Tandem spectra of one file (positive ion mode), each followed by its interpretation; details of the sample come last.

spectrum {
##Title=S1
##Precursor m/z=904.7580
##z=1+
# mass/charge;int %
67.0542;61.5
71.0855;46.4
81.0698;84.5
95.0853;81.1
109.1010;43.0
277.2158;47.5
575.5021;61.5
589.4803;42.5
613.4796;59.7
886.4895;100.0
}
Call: The ion is C55H102NO8+. Observed at 592 s.
Annotated peaks: 67.0542 = C5H7+; 71.0855 = C5H11+; 81.0698 = C6H9+; 95.0853 = C7H11+; 109.1010 = C8H13+; 277.2158 = C18H29O2+; 575.5021 = C37H67O4+; 589.4803 = C37H65O5+

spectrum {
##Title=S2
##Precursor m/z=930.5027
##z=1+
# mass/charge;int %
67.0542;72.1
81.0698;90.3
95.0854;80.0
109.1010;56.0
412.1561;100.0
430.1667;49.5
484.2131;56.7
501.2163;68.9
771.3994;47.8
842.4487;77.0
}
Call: Tentative composition C46H76NO18+. Observed at 602 s.
Annotated peaks: 67.0542 = C5H7+; 81.0698 = C6H9+; 95.0854 = C7H11+; 109.1010 = C8H13+; 501.2163 = C20H37O14+; 771.3994 = C35H63O18+; 842.4487 = C42H68NO16+

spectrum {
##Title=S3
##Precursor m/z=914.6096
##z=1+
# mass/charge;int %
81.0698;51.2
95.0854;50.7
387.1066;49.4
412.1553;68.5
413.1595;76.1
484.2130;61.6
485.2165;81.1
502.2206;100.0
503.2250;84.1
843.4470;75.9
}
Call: By mass alone: 95.0854 C7H11+, 81.0698 C6H9+. Observed at 609 s.

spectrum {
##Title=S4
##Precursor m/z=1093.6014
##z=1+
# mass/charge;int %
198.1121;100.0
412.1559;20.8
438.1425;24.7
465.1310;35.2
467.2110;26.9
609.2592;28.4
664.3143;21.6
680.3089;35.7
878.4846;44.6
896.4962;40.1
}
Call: No annotation. Observed at 721 s.

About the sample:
Sample origin: Alternaria
Mass spectrometer: Q Exactive
Sample metadata: method: C18 reverse phase, positive ESI, Q Exactive; extract: ethyl acetate; material: fungal culture extract; time: 3 weeks
Project: Chemical and Genetic Fungal Diversity
